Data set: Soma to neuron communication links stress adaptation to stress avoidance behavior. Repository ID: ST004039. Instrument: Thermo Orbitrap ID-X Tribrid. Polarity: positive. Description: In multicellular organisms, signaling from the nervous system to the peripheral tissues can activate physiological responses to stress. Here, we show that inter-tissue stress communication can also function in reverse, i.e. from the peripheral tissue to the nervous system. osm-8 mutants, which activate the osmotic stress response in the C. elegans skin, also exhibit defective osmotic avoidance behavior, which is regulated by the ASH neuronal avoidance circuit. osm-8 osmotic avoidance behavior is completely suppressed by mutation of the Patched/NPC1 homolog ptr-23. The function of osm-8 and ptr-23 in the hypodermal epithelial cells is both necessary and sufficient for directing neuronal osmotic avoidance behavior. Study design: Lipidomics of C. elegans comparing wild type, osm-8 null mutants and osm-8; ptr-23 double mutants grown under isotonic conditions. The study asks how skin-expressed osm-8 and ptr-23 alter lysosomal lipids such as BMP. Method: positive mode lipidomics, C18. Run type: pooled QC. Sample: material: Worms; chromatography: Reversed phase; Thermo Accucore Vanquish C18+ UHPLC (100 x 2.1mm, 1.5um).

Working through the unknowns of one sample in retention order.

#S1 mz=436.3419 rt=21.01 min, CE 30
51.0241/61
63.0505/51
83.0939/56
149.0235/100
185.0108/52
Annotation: Best ion formula, uncertain: C26H46NO4+.

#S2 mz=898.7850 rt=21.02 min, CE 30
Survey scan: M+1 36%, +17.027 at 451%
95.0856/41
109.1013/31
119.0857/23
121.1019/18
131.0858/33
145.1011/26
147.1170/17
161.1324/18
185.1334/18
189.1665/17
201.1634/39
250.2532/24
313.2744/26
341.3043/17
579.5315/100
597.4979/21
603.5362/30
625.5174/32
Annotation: The ion is C57H104NO6+. Likely class: Glycerolipids. Confidence 0.99.
Peaks:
- 625.5174 C41H69O4+
- 341.3043 C21H41O3+
- 250.2532 C17H32N+
- 201.1634 C15H21+
- 161.1324 C12H17+
- 147.1170 C11H15+
- 145.1011 C11H13+
- 131.0858 C10H11+
- 121.1019 C9H13+
- 119.0857 C9H11+
- 109.1013 C8H13+
- 95.0856 C7H11+

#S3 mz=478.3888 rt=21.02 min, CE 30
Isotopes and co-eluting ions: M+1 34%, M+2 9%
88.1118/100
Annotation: Best ion formula, uncertain: C29H52NO4+. Confidence 0.87.
Peaks:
- 88.1118 C5H14N+

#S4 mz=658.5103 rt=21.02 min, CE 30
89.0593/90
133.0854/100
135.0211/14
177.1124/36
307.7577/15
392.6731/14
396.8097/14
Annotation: Likely formula C33H68O11 ([M+NH4]+, ion C33H72NO11+). Confidence 0.76.
Ranked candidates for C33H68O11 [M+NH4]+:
- C13-Alcohol-10-ethoxylate, CCCCCCCCCCCCCOCCOCCOCCOCCOCCOCCOCCOCCOCCOCCO 22%
- CCCCCCCCCCCC(C)OCCOCCOCCOCCOCCOCCOCCOCCOCCOCCO 20%
- CC(C)CCCCCCCCCCOCCOCCOCCOCCOCCOCCOCCOCCOCCOCCO 5%
- other 53%
Peaks:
- 177.1124 C8H17O4+
- 133.0854 C6H13O3+
- 89.0593 C4H9O2+

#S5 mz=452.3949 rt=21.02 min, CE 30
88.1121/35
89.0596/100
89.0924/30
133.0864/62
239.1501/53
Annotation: Best ion formula, uncertain: C24H54NO6+. This scan alone may not settle the call. Confidence 0.78.

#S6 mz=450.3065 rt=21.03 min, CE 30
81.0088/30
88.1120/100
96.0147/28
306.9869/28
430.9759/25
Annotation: Best ion formula, uncertain: C22H44NO8+. This ion alone may not settle the call. Some main peaks are unassigned, so the spectrum may be mixed.

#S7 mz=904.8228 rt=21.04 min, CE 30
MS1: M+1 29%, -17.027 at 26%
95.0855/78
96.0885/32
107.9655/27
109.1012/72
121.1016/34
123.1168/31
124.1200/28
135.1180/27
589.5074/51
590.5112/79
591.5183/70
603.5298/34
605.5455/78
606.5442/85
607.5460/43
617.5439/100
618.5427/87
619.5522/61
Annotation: Best ion formula, uncertain: C57H108NO6+. The selected precursor is its M+2 isotope peak.

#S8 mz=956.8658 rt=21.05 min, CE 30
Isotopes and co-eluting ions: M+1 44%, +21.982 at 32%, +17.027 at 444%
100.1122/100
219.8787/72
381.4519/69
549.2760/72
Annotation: Best ion formula, uncertain: C61H114NO6+. This scan alone may not settle the call. Some main peaks are unassigned, so the spectrum may be mixed.
